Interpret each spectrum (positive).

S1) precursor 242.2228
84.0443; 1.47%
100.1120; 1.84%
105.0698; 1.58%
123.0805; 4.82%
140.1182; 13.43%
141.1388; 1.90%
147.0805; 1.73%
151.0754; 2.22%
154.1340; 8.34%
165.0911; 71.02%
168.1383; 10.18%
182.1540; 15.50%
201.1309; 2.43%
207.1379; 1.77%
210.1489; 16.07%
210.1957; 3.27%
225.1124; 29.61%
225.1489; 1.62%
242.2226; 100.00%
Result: Ion formula C13H28N3O+; adduct and structure open. A better scan would help confirm this. Eluted at 7.1 min.

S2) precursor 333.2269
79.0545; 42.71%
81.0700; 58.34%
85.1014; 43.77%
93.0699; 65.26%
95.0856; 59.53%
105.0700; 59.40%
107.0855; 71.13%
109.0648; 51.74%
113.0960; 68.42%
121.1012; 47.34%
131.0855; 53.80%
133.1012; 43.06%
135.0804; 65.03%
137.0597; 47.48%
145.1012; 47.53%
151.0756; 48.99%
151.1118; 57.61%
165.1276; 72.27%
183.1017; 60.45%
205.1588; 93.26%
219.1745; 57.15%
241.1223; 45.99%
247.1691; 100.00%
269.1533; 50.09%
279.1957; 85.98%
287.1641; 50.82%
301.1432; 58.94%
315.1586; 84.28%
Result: Likely formula C17H32O6 ([M+H]+, ion C17H33O6+). Eluted at 7.1 min.
Annotated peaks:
  m/z 279.1957 C17H27O3+ (loss of 3 H2O)
  m/z 247.1691 C16H23O2+ (loss of CH10O4)
  m/z 219.1745 C15H23O+
  m/z 205.1588 C14H21O+
  m/z 183.1017 C10H15O3+
  m/z 165.1276 C11H17O+
  m/z 151.1118 C10H15O+
  m/z 151.0756 C9H11O2+
  m/z 145.1012 C11H13+
  m/z 137.0597 C8H9O2+
  m/z 135.0804 C9H11O+
  m/z 133.1012 C10H13+
  m/z 131.0855 C10H11+
  m/z 121.1012 C9H13+
  m/z 113.0960 C7H13O+
  m/z 109.0648 C7H9O+
  m/z 107.0855 C8H11+
  m/z 105.0700 C8H9+
  m/z 95.0856 C7H11+
  m/z 93.0699 C7H9+
  m/z 85.1014 C6H13+
  m/z 81.0700 C6H9+
  m/z 79.0545 C6H7+

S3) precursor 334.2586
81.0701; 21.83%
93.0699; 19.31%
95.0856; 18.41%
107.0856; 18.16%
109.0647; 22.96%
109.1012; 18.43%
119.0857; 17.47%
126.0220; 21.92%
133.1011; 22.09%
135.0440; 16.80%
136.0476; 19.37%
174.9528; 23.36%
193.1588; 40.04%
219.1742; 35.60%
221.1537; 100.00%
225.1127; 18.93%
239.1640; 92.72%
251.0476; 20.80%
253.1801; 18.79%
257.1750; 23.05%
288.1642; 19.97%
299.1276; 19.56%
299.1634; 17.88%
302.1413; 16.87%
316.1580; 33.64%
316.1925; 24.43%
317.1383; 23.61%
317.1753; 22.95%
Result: Likely formula C17H32O5 ([M+NH4]+, ion C17H36NO5+). Eluted at 7.2 min.
Annotated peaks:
  m/z 257.1750 C14H25O4+ (loss of C3H11NO)
  m/z 253.1801 C15H25O3+ (loss of C2H11NO2)
  m/z 239.1640 C14H23O3+ (loss of C3H13NO2)
  m/z 221.1537 C14H21O2+
  m/z 219.1742 C15H23O+
  m/z 135.0440 C8H7O2+
  m/z 133.1011 C10H13+
  m/z 119.0857 C9H11+
  m/z 109.1012 C8H13+
  m/z 109.0647 C7H9O+
  m/z 107.0856 C8H11+
  m/z 95.0856 C7H11+
  m/z 93.0699 C7H9+
  m/z 81.0701 C6H9+

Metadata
Source given for the study: environmental samples
Acquired on: Q Exactive
Study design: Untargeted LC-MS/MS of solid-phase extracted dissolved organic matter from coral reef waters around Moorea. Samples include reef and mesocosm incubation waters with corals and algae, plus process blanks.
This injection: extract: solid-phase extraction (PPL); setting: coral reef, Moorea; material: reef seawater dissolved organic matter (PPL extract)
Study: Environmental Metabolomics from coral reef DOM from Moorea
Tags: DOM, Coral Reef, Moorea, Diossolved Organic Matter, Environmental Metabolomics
